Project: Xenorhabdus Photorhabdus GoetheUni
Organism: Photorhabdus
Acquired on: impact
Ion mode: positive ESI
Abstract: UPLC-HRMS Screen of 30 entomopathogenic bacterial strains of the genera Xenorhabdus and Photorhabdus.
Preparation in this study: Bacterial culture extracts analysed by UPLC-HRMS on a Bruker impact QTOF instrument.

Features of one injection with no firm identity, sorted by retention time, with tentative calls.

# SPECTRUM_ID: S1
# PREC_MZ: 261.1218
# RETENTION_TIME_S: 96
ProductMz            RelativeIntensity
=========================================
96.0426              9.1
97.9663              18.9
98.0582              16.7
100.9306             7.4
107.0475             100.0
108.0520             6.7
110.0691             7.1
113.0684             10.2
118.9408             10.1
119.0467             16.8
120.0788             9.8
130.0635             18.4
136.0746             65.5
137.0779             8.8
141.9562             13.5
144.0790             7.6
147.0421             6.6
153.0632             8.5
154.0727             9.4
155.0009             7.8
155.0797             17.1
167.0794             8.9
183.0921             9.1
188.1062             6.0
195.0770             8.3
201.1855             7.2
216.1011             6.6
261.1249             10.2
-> [M+H]+ of C14H16N2O3; probably cyclo(tyrosyl-prolyl), O=C1NC(Cc2ccc(O)cc2)C(=O)N2CCCC12 or a near isomer. Likely class: Carboxylic acids and derivatives.
Ranked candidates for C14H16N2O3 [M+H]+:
- cyclo(tyrosyl-prolyl), O=C1NC(Cc2ccc(O)cc2)C(=O)N2CCCC12, p=0.79
- O=C1NC2CCCN(C2=O)C1Cc1ccc(O)cc1, p=0.07
- other, p=0.14
Peak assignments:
- 216.1011 C13H14NO2+ (loss of CH3NO)
- 188.1062 C12H14NO+ (loss of C2H3NO2)
- 167.0794 C8H11N2O2+ (loss of C6H6O)
- 155.0797 C7H11N2O2+
- 153.0632 C7H9N2O2+
- 147.0421 C9H7O2+
- 144.0790 C10H10N+
- 136.0746 C8H10NO+
- 130.0635 C9H8N+
- 120.0788 C8H10N+
- 119.0467 C8H7O+
- 113.0684 C5H9N2O+
- 107.0475 C7H7O+
- 98.0582 C5H8NO+
- 96.0426 C5H6NO+

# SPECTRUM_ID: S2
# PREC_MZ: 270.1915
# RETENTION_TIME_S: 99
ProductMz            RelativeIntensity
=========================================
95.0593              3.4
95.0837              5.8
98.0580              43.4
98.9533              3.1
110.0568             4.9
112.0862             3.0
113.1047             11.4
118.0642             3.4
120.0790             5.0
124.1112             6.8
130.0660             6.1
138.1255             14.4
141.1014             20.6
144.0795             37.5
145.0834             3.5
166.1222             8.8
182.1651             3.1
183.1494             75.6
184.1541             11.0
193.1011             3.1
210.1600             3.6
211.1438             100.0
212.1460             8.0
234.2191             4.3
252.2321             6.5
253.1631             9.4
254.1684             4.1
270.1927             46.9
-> [M+H]+ of C12H23N5O2; a weak lead is cyclo(L-Leu-Arg), CC(C)CC1NC(=O)C(CCCNC(=N)N)NC1=O or something close to it. Likely class: Carboxylic acids and derivatives.
Ranked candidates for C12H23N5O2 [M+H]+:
- cyclo(L-Leu-Arg), CC(C)CC1NC(=O)C(CCCNC(=N)N)NC1=O, p=0.60
- CCC(C)C1NC(=O)C(CCCNC(=N)N)NC1=O (in silico), p=0.05
- other, p=0.35
Peak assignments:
- 270.1927 C12H24N5O2+ (precursor)
- 253.1631 C12H21N4O2+ (loss of NH3)
- 211.1438 C11H19N2O2+ (loss of CH5N3)
- 183.1494 C10H19N2O+ (loss of C2H5N3O)
- 166.1222 C10H16NO+
- 144.0795 C10H10N+
- 141.1014 C7H13N2O+
- 138.1255 C9H16N+
- 124.1112 C8H14N+
- 120.0790 C8H10N+
- 113.1047 C6H13N2+
- 98.0580 C5H8NO+
- 95.0837 C7H11+

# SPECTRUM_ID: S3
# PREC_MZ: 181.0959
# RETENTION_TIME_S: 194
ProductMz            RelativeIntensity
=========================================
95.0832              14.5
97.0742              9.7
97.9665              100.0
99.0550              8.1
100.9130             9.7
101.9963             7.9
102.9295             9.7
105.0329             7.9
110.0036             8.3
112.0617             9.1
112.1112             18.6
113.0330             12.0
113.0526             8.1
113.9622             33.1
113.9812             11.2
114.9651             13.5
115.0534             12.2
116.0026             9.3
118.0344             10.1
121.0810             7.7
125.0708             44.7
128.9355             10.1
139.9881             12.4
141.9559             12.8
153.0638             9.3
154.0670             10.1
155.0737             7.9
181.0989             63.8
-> Losses from the precursor: C5H8 to 113.0330. Low-mass fragments fit 112.1112 C7H14N+, 99.0550 C4H7N2O+.

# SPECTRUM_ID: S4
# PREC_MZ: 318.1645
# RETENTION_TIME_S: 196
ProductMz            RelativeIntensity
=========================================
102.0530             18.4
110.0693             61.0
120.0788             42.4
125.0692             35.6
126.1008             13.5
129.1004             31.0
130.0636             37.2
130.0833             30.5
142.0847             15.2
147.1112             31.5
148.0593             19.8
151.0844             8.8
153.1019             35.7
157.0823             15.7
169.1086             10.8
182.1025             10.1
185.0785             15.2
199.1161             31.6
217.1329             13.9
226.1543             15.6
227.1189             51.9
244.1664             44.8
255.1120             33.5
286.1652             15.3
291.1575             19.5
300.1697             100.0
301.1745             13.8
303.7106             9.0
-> Ion formula probably C13H24N3O6+.
Peak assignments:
- 226.1543 C11H20N3O2+ (loss of C2H4O4)
- 185.0785 C9H13O4+
- 153.1019 C8H13N2O+
- 151.0844 C8H11N2O+
- 148.0593 C5H10NO4+
- 147.1112 C6H15N2O2+
- 142.0847 C7H12NO2+
- 130.0833 C6H12NO2+
- 130.0636 C9H8N+
- 129.1004 C6H13N2O+
- 126.1008 C6H12N3+
- 125.0692 C6H9N2O+
- 120.0788 C8H10N+
- 110.0693 C5H8N3+
- 102.0530 C4H8NO2+

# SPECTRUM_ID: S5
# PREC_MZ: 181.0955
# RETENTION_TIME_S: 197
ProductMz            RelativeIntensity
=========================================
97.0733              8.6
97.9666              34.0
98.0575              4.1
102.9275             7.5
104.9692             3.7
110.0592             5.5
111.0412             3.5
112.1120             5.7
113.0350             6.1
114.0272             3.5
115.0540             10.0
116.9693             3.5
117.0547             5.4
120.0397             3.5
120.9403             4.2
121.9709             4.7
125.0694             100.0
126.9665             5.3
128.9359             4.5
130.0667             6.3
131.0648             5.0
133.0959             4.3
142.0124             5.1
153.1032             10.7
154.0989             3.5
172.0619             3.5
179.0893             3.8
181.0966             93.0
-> Ion formula probably C9H13N2O2+. This scan alone may not settle the call.
Peak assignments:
- 125.0694 C6H9N2O+ (loss of C3H4O)
- 113.0350 C4H5N2O2+ (loss of C5H8)
- 110.0592 C6H8NO+ (loss of C3H5NO)
- 98.0575 C5H8NO+ (loss of C4H5NO)
- 97.0733 C5H9N2+ (loss of C4H4O2)

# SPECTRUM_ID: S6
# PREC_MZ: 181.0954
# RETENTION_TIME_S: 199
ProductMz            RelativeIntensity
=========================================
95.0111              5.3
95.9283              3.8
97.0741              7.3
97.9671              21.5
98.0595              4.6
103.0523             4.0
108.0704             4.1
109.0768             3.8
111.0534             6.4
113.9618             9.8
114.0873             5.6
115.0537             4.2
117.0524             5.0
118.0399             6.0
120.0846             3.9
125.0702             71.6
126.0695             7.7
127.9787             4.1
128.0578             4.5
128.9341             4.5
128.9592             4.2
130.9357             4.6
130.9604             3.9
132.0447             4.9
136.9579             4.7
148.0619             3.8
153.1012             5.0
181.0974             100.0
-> Ion formula probably C9H13N2O2+. This scan alone may not settle the call.
Peak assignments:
- 181.0974 C9H13N2O2+ (precursor)
- 153.1012 C8H13N2O+ (loss of CO)
- 132.0447 C8H6NO+ (loss of CH7NO)
- 125.0702 C6H9N2O+ (loss of C3H4O)
- 111.0534 C5H7N2O+ (loss of C4H6O)
- 109.0768 C6H9N2+ (loss of C3H4O2)
- 103.0523 C8H7+ (loss of CH6N2O2)
- 98.0595 C5H8NO+ (loss of C4H5NO)
- 97.0741 C5H9N2+ (loss of C4H4O2)
- 95.0111 C5H3O2+ (loss of C4H10N2)

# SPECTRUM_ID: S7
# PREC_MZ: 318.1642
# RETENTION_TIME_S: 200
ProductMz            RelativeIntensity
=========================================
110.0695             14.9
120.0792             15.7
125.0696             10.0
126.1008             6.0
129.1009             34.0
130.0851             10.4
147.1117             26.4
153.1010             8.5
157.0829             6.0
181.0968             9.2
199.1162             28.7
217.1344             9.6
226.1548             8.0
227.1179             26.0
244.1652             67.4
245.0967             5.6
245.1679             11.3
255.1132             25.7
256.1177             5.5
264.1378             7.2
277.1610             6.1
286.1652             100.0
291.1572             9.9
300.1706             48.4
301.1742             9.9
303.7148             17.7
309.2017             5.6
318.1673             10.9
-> Losses from the precursor: C2H2O3 to 244.1652.

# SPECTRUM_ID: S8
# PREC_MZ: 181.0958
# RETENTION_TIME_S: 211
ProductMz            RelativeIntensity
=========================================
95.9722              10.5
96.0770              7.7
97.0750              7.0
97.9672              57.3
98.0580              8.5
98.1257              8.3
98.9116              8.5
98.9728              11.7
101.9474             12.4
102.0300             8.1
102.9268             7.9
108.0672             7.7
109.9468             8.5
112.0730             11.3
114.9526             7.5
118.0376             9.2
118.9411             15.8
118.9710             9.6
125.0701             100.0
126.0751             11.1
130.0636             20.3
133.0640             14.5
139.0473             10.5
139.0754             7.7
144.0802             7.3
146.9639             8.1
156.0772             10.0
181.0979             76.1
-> Losses from the precursor: C3H6 to 139.0473.

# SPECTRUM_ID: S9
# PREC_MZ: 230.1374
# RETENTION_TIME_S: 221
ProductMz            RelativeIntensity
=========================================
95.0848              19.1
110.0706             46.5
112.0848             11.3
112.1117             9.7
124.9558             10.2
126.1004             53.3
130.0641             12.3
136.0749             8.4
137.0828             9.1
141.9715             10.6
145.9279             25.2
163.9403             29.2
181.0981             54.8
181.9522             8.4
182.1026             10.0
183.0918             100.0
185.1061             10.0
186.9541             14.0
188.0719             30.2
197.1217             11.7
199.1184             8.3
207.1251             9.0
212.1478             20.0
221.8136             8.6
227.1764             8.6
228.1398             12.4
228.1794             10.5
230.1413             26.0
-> Low-mass fragments fit 112.1117 C7H14N+.

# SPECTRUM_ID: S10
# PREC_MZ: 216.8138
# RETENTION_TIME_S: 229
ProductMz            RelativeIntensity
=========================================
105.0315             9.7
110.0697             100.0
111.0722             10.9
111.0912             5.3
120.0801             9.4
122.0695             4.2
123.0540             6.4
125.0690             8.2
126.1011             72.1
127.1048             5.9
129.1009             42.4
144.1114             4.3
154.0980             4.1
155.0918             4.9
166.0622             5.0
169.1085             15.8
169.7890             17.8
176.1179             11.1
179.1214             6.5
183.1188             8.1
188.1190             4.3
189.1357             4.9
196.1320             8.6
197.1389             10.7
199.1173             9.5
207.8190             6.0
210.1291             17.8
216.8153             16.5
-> Not annotated.

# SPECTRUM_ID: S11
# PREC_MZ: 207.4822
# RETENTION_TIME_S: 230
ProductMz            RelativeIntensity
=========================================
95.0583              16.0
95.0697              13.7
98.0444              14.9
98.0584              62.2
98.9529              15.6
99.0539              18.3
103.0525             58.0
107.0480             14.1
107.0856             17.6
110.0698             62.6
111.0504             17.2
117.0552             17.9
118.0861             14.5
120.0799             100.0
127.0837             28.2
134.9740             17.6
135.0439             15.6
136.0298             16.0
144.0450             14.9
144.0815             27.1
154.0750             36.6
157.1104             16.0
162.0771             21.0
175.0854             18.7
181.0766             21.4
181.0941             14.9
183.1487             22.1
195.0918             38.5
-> No annotation.

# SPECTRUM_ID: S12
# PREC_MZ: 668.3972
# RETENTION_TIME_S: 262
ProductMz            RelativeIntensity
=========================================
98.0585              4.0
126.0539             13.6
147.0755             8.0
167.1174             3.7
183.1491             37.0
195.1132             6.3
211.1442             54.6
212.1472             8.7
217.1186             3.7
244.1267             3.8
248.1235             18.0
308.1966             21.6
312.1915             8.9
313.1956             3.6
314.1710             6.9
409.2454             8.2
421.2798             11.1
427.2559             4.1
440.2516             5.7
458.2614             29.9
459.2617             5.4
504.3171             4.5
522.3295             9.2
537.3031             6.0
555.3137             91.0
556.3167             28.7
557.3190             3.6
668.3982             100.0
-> [M+H]+ of C31H53N7O9; a weak lead is CCC(C)C(N)C(=O)N1CCCC1C(=O)N1CCCC1C(=O)NC(CC(C)C)C(=O)NC(C(=O)NC(CCC(N)=O)C(=O)O)C(C)O or something close to it. Likely class: Polypeptides.
Ranked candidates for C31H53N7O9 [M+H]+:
- CCC(C)C(N)C(=O)N1CCCC1C(=O)N1CCCC1C(=O)NC(CC(C)C)C(=O)NC(C(=O)NC(CCC(N)=O)C(=O)O)C(C)O, p=0.37
- CCC(C)C(N)C(=O)N1CCCC1C(=O)N1CCCC1C(=O)NC(C(=O)NC(C(=O)NC(CCC(N)=O)C(=O)O)C(C)O)C(C)CC (in silico), p=0.03
- other, p=0.60
Peak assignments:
- 668.3982 C31H54N7O9+ (precursor)
- 183.1491 C10H19N2O+
- 167.1174 C9H15N2O+
- 147.0755 C5H11N2O3+
- 126.0539 C6H8NO2+
- 98.0585 C5H8NO+

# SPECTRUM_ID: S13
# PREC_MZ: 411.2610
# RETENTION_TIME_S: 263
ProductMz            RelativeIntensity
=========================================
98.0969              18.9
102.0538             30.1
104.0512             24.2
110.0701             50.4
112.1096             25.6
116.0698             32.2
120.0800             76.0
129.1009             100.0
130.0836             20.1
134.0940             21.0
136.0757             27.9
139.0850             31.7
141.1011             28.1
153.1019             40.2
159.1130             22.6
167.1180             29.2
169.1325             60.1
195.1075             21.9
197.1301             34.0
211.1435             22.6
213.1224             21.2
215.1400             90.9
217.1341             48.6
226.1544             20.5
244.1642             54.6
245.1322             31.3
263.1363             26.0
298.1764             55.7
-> Ion C20H35N4O5+, likely [M+H]+ of C20H34N4O5; structure open. This scan alone may not settle the call.
Peak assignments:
- 263.1363 C14H19N2O3+
- 244.1642 C11H22N3O3+
- 215.1400 C15H19O+
- 213.1224 C10H17N2O3+
- 211.1435 C11H19N2O2+
- 197.1301 C15H17+
- 195.1075 C5H15N4O4+
- 169.1325 C9H17N2O+
- 167.1180 C9H15N2O+
- 159.1130 C7H15N2O2+
- 153.1019 C8H13N2O+
- 141.1011 C7H13N2O+
- 139.0850 C7H11N2O+
- 136.0757 C8H10NO+
- 134.0940 C9H12N+
- 129.1009 C6H13N2O+
- 120.0800 C8H10N+
- 116.0698 C5H10NO2+
- 112.1096 C7H14N+
- 110.0701 C5H8N3+
- 102.0538 C4H8NO2+
- 98.0969 C6H12N+

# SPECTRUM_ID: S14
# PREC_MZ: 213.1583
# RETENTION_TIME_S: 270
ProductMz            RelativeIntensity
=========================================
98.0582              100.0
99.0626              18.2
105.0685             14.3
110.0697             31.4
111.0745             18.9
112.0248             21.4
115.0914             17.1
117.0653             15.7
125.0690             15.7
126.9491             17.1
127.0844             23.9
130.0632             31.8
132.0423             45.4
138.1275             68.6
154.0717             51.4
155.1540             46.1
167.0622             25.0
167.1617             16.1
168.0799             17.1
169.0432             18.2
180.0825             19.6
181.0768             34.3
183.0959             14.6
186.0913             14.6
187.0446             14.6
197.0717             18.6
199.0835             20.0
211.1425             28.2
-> Ion formula probably C11H21N2O2+. This scan alone may not settle the call. Some main peaks are unassigned, so the spectrum may be mixed.

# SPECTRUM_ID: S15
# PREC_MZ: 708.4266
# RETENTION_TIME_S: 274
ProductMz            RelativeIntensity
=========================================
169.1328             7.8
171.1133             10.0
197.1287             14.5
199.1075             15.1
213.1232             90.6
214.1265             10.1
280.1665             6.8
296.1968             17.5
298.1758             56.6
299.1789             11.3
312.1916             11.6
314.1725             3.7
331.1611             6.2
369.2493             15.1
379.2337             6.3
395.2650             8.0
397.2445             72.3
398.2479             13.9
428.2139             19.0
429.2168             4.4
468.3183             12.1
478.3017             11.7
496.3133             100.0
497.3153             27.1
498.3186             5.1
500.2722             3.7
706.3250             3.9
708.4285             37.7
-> [M+H]+ of C34H57N7O9; probably CC(C)C(NC(=O)C(NC(=O)C1CCCN1C(=O)C(N)C(C)O)C(C)C)C(=O)NC(C(=O)N1CCCC1C(=O)N1CCCC1C(=O)O)C(C)C or a near isomer. Likely class: Polypeptides.
Ranked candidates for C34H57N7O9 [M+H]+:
- CC(C)C(NC(=O)C(NC(=O)C1CCCN1C(=O)C(N)C(C)O)C(C)C)C(=O)NC(C(=O)N1CCCC1C(=O)N1CCCC1C(=O)O)C(C)C, p=0.79
- other, p=0.21
Peak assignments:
- 708.4285 C34H58N7O9+ (precursor)
- 280.1665 C19H22NO+
- 199.1075 C9H15N2O3+
- 171.1133 C13H15+
- 169.1328 C9H17N2O+
